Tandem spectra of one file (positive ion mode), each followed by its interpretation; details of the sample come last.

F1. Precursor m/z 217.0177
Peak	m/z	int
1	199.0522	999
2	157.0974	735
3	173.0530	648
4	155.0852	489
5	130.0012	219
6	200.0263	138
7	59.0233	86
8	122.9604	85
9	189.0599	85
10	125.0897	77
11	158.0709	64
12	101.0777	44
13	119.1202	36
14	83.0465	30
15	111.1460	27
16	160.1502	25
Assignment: No confident formula. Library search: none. Elutes at 4636 s.

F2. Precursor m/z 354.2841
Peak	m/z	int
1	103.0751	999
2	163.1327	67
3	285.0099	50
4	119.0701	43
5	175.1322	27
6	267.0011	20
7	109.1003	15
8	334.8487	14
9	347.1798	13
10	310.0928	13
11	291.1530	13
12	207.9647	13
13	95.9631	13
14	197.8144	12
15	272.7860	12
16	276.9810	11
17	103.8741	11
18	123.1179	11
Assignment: Low-mass fragments fit 163.1327 C8H19O3+, 103.0751 C5H11O2+. No confident formula. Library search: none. Elutes at 4641 s.

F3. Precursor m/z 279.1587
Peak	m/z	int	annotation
1	149.0236	999	C8H5O3+
2	109.1005	364	C8H13+
3	261.1669	354
4	121.1013	285	C9H13+
5	123.0790	261
6	95.0853	248	C7H11+
7	261.2221	243
8	123.1177	235	C9H15+
9	249.0196	195
10	137.0977	190
11	229.8417	190
12	97.0646	182	C6H9O+
13	99.9366	178
14	97.0576	166
15	262.8522	165
16	92.0748	150
Assignment: Tentatively Dibutyl phthalate, CCCCOC(=O)c1ccccc1C(=O)OCCCC or a related isomer (C16H22O4, [M+H]+). (p = 0.55). Elutes at 4653 s.
Candidates for C16H22O4 [M+H]+, with the chance of each: Dibutyl phthalate, CCCCOC(=O)c1ccccc1C(=O)OCCCC (0.09); Octyl hydrogen phthalate, CCCCCCCCOC(=O)c1ccccc1C(=O)O (0.03); Diisobutyl phthalate, CC(C)COC(=O)c1ccccc1C(=O)OCC(C)C (0.03); other (0.85)

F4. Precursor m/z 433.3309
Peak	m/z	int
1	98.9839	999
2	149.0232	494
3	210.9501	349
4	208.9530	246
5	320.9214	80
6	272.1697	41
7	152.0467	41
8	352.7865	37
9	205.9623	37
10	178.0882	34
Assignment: Best ion formula, uncertain: C27H45O4+. This scan alone may not settle the call. Much of the strong signal is not assigned to this ion. Elutes at 4656 s.

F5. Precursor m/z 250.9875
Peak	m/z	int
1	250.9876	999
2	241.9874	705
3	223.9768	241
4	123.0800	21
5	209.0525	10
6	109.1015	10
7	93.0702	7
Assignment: Likely inorganic or metal-containing ion. (p = 0.80). Elutes at 4662 s.

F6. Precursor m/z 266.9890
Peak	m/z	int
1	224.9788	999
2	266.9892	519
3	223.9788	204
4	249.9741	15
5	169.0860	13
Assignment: Likely inorganic or metal-containing ion. (p = 0.80). Elutes at 4678 s.

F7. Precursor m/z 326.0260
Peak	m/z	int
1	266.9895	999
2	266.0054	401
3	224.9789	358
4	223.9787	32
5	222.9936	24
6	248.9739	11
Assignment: Precursor loses C2H4O2 to 266.0054. Ranked ion formulas (unconfirmed): C12H12N3O4S2+ 0.83; C14H7F3NO5+ 0.17. If right, neutral C12H11N3O4S2, [M+H]+. Assuming C12H12N3O4S2+: assigned ions: 266.9895 C10H7N2O3S2+, 266.0054 C10H8N3O2S2+, 224.9789 C8H5N2O2S2+. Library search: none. Elutes at 4679 s.

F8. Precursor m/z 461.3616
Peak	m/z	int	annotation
1	149.0233	999	C8H5O3+
2	222.9792	108
3	411.3931	53
4	309.8277	53
5	168.1621	52
6	440.9007	52
7	115.1311	52
8	181.1816	50
9	106.0952	49
10	151.0801	45
Assignment: Best ion formula, uncertain: C29H49O4+. (p = 0.71). Elutes at 4682 s.
Candidates for C29H48O4 [M+H]+, with the chance of each: 1-O-decyl 2-O-undecyl benzene-1,2-dicarboxylate, CCCCCCCCCCCOC(=O)c1ccccc1C(=O)OCCCCCCCCCC (0.17); 1-O-decyl 2-O-(9-methyldecyl) benzene-1,2-dicarboxylate, CCCCCCCCCCOC(=O)c1ccccc1C(=O)OCCCCCCCCC(C)C (0.07); 1-O-hexadecyl 2-O-(3-methylbutyl) benzene-1,2-dicarboxylate, CCCCCCCCCCCCCCCCOC(=O)c1ccccc1C(=O)OCCC(C)C (0.04); 2-O-(8-methylnonyl) 1-O-undecyl benzene-1,2-dicarboxylate, CCCCCCCCCCCOC(=O)c1ccccc1C(=O)OCCCCCCCC(C)C (0.04); 2-O-hexan-3-yl 1-O-pentadecyl benzene-1,2-dicarboxylate, CCCCCCCCCCCCCCCOC(=O)c1ccccc1C(=O)OC(CC)CCC (0.04); other (0.64)

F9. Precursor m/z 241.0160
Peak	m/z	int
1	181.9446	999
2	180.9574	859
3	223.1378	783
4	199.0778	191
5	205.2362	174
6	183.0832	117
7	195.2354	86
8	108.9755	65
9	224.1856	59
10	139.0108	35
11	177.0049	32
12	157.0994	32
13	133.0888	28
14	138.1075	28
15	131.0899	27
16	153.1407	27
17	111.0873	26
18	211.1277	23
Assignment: Likely inorganic or metal-containing ion. This scan alone may not settle the call. (p = 0.78). Elutes at 4686 s.

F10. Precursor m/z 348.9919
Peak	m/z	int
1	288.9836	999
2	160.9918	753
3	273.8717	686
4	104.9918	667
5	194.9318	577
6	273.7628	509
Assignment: Likely inorganic or metal-containing ion. (p = 0.65). Elutes at 4691 s.

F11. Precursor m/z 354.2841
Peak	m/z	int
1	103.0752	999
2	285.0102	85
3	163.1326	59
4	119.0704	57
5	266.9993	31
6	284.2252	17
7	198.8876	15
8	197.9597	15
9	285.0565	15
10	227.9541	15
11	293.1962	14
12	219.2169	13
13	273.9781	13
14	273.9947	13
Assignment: Low-mass fragments fit 163.1326 C8H19O3+, 119.0704 C5H11O3+, 103.0752 C5H11O2+. No confident formula. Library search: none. Elutes at 4701 s.

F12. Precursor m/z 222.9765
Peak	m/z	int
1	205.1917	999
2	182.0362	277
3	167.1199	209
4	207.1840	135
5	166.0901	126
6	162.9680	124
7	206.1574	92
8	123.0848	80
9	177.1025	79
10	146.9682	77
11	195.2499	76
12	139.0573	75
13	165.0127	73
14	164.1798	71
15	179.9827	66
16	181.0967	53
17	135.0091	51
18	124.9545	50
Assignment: Likely inorganic or metal-containing ion. This scan alone may not settle the call. (p = 0.78). Elutes at 4703 s.

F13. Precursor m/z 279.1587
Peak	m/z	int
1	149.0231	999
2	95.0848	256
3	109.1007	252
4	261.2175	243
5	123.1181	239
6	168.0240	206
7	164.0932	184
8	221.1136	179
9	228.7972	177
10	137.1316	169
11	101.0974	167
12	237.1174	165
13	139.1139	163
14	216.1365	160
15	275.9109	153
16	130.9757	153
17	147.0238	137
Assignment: C16H23O4+; most likely C16H22O4 as [M+H]+. No structure assigned. Elutes at 4715 s.

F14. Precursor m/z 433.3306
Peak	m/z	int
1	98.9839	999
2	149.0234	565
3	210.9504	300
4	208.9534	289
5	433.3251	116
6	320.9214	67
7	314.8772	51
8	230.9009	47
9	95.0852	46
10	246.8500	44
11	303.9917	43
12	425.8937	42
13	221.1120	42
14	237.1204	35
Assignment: Best ion formula, uncertain: C27H45O4+. This scan alone may not settle the call. Much of the strong signal is not assigned to this ion. Elutes at 4717 s.

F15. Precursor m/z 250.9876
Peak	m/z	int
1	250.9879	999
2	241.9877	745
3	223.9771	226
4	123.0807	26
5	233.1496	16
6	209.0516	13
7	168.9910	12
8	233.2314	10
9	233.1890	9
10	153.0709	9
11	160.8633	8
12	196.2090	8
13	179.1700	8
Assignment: Likely inorganic or metal-containing ion. (p = 0.80). Elutes at 4725 s.

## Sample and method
Organism or sample type: Homo sapiens
Instrument: LTQ Orbitrap Velos
Treatment: icMERS-CoV infection
Time: 3 hours
Material: Calu-3 2B4 cells
Method: lipidomics, positive mode
Study: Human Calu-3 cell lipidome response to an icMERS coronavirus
